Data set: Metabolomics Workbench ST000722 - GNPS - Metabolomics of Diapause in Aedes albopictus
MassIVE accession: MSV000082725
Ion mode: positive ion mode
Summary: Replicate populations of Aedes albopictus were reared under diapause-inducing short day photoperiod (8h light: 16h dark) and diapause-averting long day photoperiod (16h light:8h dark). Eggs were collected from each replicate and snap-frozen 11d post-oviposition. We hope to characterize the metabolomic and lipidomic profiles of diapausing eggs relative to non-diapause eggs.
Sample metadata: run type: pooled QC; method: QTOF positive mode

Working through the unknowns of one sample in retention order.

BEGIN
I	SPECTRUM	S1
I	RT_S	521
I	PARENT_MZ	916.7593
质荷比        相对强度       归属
881.721    1.000
899.732    0.801      C54H100NaO8+ (NH3 lost)
575.502    0.201
821.472    0.145
645.514    0.123
617.477    0.119      C36H66NaO6+
627.495    0.098      C38H68NaO5+
599.466    0.092      C36H64NaO5+
289.219    0.062
881.557    0.055
851.514    0.046
643.487    0.042      C38H68NaO6+
END
Ion formula probably C54H103NNaO8+. Another ion of the same compound would help confirm this. (p = 0.87)

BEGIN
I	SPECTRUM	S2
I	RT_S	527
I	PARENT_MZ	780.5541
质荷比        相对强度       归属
780.559    1.000      precursor
549.486    0.389      C35H65O4+
745.616    0.086
597.489    0.067      C39H65O4+ (C5H14NO4P lost)
521.446    0.054
721.486    0.049
575.497    0.033
745.666    0.030
313.278    0.028
520.436    0.027      C32H58NO4+
491.404    0.026
548.484    0.023      C38H62NO+
721.452    0.022
311.259    0.021      C19H35O3+
507.409    0.019
519.431    0.019
489.391    0.017      C31H53O4+
184.069    0.017
763.672    0.016
END
Ion C44H79NO8P+, likely [M]+ of C44H79NO8P; structure open. (p = 0.74)

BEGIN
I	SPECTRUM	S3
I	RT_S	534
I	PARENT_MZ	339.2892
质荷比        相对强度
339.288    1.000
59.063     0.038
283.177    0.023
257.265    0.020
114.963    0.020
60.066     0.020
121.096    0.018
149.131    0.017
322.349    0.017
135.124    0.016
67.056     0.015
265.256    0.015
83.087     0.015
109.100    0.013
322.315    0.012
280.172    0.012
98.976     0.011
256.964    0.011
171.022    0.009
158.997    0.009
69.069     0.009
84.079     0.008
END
Ion formula probably C21H39O3+.

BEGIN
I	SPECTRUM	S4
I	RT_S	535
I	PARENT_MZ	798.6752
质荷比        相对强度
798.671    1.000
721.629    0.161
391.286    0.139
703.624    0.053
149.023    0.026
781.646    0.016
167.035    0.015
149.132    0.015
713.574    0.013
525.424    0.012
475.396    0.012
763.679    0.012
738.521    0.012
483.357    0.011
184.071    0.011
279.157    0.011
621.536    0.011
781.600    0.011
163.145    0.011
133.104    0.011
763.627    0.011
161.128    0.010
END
Neutral losses: NH3 to 781.646. No formula scored well. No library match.

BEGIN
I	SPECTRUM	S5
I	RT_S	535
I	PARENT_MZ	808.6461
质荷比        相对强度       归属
535.437    1.000      C33H59O5+
549.484    0.802
567.440    0.587      C37H59O4+
537.451    0.523      C33H61O5+
563.469    0.318      C35H63O5+
791.776    0.317
521.452    0.314
565.415    0.216      C36H55NO4+•
791.697    0.212
737.742    0.196
749.506    0.179
791.661    0.151
755.746    0.128
489.396    0.124      C31H53O4+
790.712    0.100
184.071    0.100
625.519    0.092      C41H69O4+ (C10H17NO2 lost)
577.512    0.084
509.429    0.081
519.434    0.078
487.372    0.070
591.504    0.067
END
Ion formula probably C51H86NO6+. A better scan would help confirm this. (p = 0.89)

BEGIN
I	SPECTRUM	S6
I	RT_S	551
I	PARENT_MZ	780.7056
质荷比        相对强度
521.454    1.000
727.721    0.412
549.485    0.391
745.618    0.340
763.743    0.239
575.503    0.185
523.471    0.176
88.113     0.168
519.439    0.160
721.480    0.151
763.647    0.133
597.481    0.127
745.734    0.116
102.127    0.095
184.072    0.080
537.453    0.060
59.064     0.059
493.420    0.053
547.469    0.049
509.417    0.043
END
Composition C48H94NO6+; not identified further.

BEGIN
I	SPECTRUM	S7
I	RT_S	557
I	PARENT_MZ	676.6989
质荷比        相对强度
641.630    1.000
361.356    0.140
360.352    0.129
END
Likely inorganic or metal-containing ion. (p = 0.80)

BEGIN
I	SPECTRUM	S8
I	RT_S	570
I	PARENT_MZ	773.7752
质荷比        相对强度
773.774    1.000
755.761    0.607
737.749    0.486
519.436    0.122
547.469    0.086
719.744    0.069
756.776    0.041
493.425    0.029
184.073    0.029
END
Neutral losses: H2O to 755.761, 3 H2O to 719.744. No formula scored well. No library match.

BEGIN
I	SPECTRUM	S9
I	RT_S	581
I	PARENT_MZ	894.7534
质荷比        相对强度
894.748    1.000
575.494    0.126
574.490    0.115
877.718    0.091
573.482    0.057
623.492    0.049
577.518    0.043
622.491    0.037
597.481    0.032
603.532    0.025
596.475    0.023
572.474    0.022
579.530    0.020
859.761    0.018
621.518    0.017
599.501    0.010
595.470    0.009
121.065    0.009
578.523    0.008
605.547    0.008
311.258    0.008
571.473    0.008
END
Composition C57H100NO6+; not identified further.

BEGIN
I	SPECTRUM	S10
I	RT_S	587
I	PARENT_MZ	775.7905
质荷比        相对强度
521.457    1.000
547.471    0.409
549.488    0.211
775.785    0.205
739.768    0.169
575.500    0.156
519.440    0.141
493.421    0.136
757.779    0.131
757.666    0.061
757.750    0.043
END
Neutral losses: H2O to 757.779, 2 H2O to 739.768. No formula scored well. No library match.

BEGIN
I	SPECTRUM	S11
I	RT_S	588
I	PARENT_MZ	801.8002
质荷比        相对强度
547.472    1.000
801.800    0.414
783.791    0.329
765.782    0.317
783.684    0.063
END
Neutral losses: H2O to 783.791, 2 H2O to 765.782. No formula scored well. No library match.

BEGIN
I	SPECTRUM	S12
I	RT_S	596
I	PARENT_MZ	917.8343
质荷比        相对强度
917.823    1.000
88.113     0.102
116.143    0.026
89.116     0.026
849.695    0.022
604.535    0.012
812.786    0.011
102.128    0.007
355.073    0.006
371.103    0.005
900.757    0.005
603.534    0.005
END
Low-mass fragments fit 116.143 C7H18N+, 102.128 C6H16N+, 88.113 C5H14N+. No formula scored well. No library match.

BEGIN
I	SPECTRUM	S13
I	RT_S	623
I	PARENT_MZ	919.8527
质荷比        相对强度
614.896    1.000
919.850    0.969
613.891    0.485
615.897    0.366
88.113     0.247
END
Ion formula probably C58H112NO6+. The selected precursor is its M+1 isotope peak.

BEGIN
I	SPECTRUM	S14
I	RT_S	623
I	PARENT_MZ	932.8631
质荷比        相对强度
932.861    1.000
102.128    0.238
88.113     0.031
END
Ion formula probably C59H114NO6+. (p = 0.80)

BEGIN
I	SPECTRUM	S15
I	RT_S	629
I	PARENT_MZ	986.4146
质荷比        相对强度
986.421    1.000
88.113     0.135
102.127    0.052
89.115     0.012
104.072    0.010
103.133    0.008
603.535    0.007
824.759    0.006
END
Low-mass fragments fit 102.127 C6H16N+, 88.113 C5H14N+. No formula scored well. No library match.

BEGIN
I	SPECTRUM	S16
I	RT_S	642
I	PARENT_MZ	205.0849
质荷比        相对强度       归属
149.023    1.000      C8H5O3+ (C4H8 lost)
121.028    0.104      C7H5O2+ (C5H8O lost)
169.969    0.097
93.037     0.081
65.040     0.068
186.995    0.067
170.964    0.059
163.967    0.055
END
Likely Monobutyl phthalate, CCCCOC(=O)c1ccccc1C(=O)O or a close isomer (C12H14O4, [M+H-H2O]+). (p = 0.83).
Structure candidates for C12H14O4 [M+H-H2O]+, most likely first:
  Monobutyl phthalate, CCCCOC(=O)c1ccccc1C(=O)O: 39%
  other: 61%

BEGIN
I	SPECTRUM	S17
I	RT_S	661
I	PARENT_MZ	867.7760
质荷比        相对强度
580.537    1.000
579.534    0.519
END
Composition C55H104NaO5+; not identified further. Another ion of the same compound would help confirm this.

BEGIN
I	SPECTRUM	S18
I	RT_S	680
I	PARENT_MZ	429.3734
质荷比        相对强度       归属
429.374    1.000      precursor
165.090    0.220      C10H13O2+
383.324    0.037
401.341    0.031      C27H45O2+ (C2H4 lost)
233.152    0.026      C15H21O2+ (C14H28 lost)
205.126    0.024
177.089    0.024
149.095    0.023
191.104    0.020
163.109    0.018
369.360    0.016
201.126    0.015      C14H17O+
189.130    0.011
411.355    0.010
383.347    0.009
END
Composition C29H49O2+; not identified further. A better scan would help confirm this. (p = 0.96).
Structure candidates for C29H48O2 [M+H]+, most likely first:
  Cc1c(C)c2c(c(C)c1O)CCC(C)(C=CCC(C)CCCC(C)CCCC(C)C)O2: 23%
  other: 77%

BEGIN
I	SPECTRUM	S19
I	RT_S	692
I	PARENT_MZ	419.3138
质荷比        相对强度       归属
419.313    1.000      precursor
149.023    0.629      C8H5O3+
358.882    0.144
301.140    0.132
384.324    0.112
358.952    0.072
57.075     0.043
127.147    0.043
END
[M+H]+ of C26H42O4; a weak lead is Diisononyl phthalate, CC(C)CCCCCCOC(=O)c1ccccc1C(=O)OCCCCCCC(C)C or something close to it. A better scan would help confirm this. (p = 0.69).
Structure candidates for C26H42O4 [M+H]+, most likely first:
  Diisononyl phthalate, CC(C)CCCCCCOC(=O)c1ccccc1C(=O)OCCCCCCC(C)C: 69%
  Bis(3,5,5-trimethylhexyl) phthalate, CC(CCOC(=O)c1ccccc1C(=O)OCCC(C)CC(C)(C)C)CC(C)(C)C: 6%
  other: 25%

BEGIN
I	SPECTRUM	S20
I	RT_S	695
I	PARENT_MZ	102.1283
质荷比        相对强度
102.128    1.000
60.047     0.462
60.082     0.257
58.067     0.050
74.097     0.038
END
Ion formula probably C6H16N+.

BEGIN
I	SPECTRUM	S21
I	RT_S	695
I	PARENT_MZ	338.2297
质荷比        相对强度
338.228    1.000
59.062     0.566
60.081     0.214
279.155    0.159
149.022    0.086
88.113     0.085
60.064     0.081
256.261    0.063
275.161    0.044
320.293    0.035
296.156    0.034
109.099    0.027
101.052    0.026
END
Neutral losses: C3H9N to 279.155. Low-mass fragments fit 88.113 C5H14N+, 60.081 C3H10N+. No formula scored well. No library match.

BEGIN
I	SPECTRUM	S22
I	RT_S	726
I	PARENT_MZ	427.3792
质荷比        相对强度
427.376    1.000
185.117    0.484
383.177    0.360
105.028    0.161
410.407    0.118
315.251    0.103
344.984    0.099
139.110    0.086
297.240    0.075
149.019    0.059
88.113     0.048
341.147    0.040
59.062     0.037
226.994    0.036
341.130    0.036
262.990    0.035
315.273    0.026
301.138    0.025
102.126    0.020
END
Ion C26H51O4+, likely [M+H]+ of C26H50O4; structure open.

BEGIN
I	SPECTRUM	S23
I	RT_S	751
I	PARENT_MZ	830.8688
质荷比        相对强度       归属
830.869    1.000      precursor
393.371    0.271      C26H49O2+
375.361    0.268      C26H47O+
813.843    0.093      C56H109O2+ (NH3 lost)
357.351    0.051      C26H45+
421.476    0.025      C30H61+
97.101     0.014      C7H13+
297.278    0.014      C19H37O2+
125.131    0.014
253.214    0.013
111.117    0.013      C8H15+
295.263    0.013      C19H35O2+
267.231    0.013      C17H31O2+
281.249    0.013      C18H33O2+
309.278    0.013      C20H37O2+
239.200    0.011      C15H27O2+
139.148    0.011      C10H19+
347.332    0.011      C24H43O+
235.204    0.011
END
Ion C56H112NO2+, likely [M+NH4]+ of C56H108O2; structure open. (p = 0.76)
